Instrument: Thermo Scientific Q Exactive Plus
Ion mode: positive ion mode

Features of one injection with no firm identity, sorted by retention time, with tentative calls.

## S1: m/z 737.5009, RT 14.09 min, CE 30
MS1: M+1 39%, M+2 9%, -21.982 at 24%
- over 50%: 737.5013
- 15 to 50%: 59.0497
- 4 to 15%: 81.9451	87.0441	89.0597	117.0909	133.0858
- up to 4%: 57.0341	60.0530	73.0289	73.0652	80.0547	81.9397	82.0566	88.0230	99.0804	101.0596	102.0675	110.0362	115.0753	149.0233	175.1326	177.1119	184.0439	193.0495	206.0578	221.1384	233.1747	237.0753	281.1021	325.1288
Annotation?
Best ion formula, uncertain: C36H74NaO13+. This ion alone may not settle the call. Estimated probability 0.70.

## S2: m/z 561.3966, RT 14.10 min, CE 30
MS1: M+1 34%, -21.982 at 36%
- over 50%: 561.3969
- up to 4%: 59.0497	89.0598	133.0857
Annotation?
Tentatively CCCCCCCCCCOCC(C)OCC(C)OCCOCCOCCOCCOCCOCCO or a related isomer (C28H58O9, [M+Na]+). Class: Organooxygen compounds. This ion alone may not settle the call. Estimated probability 0.51.

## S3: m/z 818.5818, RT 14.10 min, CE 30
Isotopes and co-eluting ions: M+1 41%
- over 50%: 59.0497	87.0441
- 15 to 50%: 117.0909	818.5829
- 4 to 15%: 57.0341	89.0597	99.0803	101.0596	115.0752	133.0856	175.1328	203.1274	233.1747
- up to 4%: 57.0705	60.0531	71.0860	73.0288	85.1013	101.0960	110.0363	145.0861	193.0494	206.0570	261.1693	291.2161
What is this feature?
Best ion formula, uncertain: C40H84NO15+. The call may need more than this one scan. Estimated probability 0.62.
Chance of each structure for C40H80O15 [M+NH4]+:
- CCCCCCCCCCCCCC(=O)OCCOCCOCCOCCOCCOCCOCCOCCOCCOCCOCCOCCOCCO: 0.41
- other: 0.59

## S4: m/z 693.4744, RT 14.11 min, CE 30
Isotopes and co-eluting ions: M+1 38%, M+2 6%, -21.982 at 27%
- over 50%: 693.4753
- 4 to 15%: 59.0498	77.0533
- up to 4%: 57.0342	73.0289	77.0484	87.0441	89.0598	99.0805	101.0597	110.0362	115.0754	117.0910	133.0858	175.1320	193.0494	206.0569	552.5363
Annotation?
Ion C34H70NaO12+, likely [M+Na]+ of C34H70O12; structure open. This ion alone may not settle the call. Estimated probability 0.78.

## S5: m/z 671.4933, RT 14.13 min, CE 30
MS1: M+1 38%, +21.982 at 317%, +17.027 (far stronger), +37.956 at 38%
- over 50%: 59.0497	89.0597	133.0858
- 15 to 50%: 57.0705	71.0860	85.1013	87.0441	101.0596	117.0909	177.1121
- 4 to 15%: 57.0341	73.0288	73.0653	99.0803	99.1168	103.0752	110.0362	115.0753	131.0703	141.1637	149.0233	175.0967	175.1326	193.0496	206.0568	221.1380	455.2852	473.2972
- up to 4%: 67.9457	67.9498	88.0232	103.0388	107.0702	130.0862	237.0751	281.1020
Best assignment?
Ion C34H71O12+, likely [M+H]+ of C34H70O12; structure open. Estimated probability 0.84.
Chance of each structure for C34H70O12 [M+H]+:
- CCCCCCCCCCOCC(C)OCC(C)OCCOCCOCCOCCOCCOCCOCCOCCOCCO (in silico): 0.11
- CCCCCCCCCCCCOCCOCCOCCOCCOCCOCCOCCOCCOCCOCCOCCO: 0.06
- other: 0.83

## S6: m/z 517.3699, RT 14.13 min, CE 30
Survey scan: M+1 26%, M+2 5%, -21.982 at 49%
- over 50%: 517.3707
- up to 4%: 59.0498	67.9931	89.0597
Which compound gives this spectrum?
Ion C26H54NaO8+, likely [M+Na]+ of C26H54O8; structure open. This ion alone may not settle the call. Estimated probability 0.92.

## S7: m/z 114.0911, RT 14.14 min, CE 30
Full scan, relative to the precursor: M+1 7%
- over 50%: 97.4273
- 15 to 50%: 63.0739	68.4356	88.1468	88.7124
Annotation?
Best ion formula, uncertain: C6H12NO+. This scan alone may not settle the call. Much of the strong signal is not assigned to this ion.

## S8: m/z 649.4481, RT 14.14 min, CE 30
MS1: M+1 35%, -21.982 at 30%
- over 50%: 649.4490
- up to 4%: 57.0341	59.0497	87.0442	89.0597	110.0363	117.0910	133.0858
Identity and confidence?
Ion C32H66NaO11+, likely [M+Na]+ of C32H66O11; structure open. This ion alone may not settle the call. Estimated probability 0.78.

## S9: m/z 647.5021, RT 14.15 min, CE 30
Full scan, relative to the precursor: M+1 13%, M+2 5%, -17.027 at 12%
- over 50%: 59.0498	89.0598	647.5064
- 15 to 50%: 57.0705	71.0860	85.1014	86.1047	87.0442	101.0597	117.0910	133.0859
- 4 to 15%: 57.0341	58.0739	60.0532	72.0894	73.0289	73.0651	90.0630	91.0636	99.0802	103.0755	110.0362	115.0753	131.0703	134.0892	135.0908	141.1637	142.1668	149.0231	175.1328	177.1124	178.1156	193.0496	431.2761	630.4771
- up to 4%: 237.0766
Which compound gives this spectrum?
Mass differences fit NH3 to 630.4771. Low-mass fragments fit 89.0598 C4H9O2+, 85.1014 C6H13+, 71.0860 C5H11+, 59.0498 C3H7O+, 57.0705 C4H9+. Possible markers: 89.0598 (polyethylene glycol unit).

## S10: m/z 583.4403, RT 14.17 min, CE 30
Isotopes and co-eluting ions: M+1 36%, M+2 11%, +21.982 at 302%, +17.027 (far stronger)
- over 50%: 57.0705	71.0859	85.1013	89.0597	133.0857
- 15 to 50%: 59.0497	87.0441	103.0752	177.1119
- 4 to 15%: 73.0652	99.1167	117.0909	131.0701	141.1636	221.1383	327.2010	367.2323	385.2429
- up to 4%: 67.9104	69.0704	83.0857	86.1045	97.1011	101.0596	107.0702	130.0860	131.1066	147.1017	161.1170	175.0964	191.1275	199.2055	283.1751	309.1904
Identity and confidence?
[M+H]+ of C30H62O10; probably Polidocanol, CCCCCCCCCCCCOCCOCCOCCOCCOCCOCCOCCOCCOCCO or a near isomer. Estimated probability 0.84.
Chance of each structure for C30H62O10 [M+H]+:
- Polidocanol, CCCCCCCCCCCCOCCOCCOCCOCCOCCOCCOCCOCCOCCO: 0.84
- other: 0.16

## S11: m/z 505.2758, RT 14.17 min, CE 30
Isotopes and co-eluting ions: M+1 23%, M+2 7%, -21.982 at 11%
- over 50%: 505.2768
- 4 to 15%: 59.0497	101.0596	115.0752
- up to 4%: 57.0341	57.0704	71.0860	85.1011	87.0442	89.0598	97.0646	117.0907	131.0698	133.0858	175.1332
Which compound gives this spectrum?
Low-mass fragments fit 115.0752 C6H11O2+, 101.0596 C5H9O2+, 89.0598 C4H9O2+, 87.0442 C4H7O2+, 59.0497 C3H7O+. Possible markers: 89.0598 (polyethylene glycol unit). Ranked ion formulas (unconfirmed): C26H42NaO8+ (score 0.09, explains 100%).

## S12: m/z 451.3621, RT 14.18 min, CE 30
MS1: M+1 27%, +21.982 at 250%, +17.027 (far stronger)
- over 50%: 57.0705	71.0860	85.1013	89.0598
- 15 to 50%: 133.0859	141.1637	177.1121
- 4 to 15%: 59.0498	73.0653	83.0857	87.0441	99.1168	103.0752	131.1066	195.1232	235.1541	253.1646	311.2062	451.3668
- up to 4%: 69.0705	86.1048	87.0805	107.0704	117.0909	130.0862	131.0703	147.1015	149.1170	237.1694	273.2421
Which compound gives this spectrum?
Tentatively Hexaethylene glycol monododecyl ether, CCCCCCCCCCCCOCCOCCOCCOCCOCCOCCO or a related isomer (C24H50O7, [M+H]+). Class: Organooxygen compounds. Estimated probability 0.53.
Chance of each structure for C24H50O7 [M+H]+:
- Hexaethylene glycol monododecyl ether, CCCCCCCCCCCCOCCOCCOCCOCCOCCOCCO: 0.53
- other: 0.47

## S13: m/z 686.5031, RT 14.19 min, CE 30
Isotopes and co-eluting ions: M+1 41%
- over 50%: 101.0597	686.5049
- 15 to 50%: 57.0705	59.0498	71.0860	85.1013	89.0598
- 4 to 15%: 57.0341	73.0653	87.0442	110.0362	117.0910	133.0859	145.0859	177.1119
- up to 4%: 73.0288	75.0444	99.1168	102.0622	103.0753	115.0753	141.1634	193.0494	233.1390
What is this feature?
Best ion formula, uncertain: C34H72NO12+. Estimated probability 0.50.

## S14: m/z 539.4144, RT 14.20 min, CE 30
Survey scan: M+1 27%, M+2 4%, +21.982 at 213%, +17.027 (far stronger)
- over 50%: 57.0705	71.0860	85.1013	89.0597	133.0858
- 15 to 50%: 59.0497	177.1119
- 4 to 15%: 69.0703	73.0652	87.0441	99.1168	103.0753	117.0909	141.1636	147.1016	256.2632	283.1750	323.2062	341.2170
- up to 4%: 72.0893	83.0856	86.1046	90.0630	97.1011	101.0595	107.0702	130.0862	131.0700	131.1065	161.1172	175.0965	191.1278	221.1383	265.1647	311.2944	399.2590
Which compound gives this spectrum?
Ion C28H59O9+, likely [M+H]+ of C28H58O9; structure open. Estimated probability 0.77.
Chance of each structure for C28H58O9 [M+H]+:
- CCCCCCCCCCOCC(C)OCC(C)OCCOCCOCCOCCOCCOCCO: 0.46
- Octaethylene glycol monododecyl ether, CCCCCCCCCCCCOCCOCCOCCOCCOCCOCCOCCOCCO: 0.07
- other: 0.47

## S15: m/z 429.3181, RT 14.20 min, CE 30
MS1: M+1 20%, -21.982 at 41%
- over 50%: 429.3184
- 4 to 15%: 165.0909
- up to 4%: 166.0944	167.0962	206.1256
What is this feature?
The ion is C22H46NaO6+. This ion alone may not settle the call.
